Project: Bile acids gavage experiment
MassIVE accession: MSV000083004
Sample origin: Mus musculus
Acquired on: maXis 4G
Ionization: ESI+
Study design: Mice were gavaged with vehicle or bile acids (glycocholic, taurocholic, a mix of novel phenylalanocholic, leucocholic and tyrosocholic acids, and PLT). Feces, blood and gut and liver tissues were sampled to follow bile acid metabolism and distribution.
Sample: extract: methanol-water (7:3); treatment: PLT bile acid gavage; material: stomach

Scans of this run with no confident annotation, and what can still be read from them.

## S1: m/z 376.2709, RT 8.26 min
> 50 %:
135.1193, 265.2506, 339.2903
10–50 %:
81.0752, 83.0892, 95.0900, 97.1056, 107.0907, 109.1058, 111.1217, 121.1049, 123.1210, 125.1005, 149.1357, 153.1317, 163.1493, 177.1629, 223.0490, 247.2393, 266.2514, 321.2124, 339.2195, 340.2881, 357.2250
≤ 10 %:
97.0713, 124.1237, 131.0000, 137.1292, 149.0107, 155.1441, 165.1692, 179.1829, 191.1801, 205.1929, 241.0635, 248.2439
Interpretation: Low-mass fragments fit 163.1493 C12H19+, 155.1441 C10H19O+.

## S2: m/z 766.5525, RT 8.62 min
> 50 %:
184.0758 [C12H10NO+]
10–50 %:
341.3066 [C21H41O3+], 625.5153 [C34H74O7P+ (C6H7NO3 lost)]
≤ 10 %:
89.0635, 146.9817, 147.0968, 148.1023, 168.0613, 179.1124, 185.0771, 191.1256, 203.1857, 205.1402, 213.1098, 220.1433, 251.1251, 274.0230, 313.2719 [C19H37O3+], 348.2479, 483.7925, 573.4394, 575.3355, 575.5163 [C34H72O4P+ (C6H9NO6 lost)], 627.5220 [C37H71O7+ (C3H10NO3P lost)], 627.5599 [C38H75O6+ (C2H6NO4P lost)]
Interpretation: Tentative composition C40H81NO10P+. Class: Glycerophospholipids. Estimated probability 0.54.

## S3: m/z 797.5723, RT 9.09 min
> 50 %:
184.0739 [C5H15NO4P+]
10–50 %:
146.9826, 185.0755
≤ 10 %:
86.1020, 123.0405, 133.0851, 147.1113, 161.1212, 183.1036, 189.1520, 195.1265, 231.2108, 241.1077, 261.1532, 281.1721, 306.2559, 359.1183, 417.2556, 441.2164, 597.4810, 601.3801, 617.4235 [C33H62O8P+ (C11H20N2 lost)], 739.4756, 780.5726, 782.5527, 793.6313, 794.5839
Interpretation: Tentative composition C44H82N2O8P+. Estimated probability 0.59.

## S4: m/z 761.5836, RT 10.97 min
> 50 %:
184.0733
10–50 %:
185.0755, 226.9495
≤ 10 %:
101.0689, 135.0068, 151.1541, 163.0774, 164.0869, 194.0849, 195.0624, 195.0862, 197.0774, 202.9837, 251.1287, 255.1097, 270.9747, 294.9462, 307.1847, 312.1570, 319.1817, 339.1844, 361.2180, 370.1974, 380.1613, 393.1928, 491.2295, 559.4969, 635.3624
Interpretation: Tentative composition C42H83NO8P+. What was isolated is the M+1 isotope of that ion. Estimated probability 0.59.
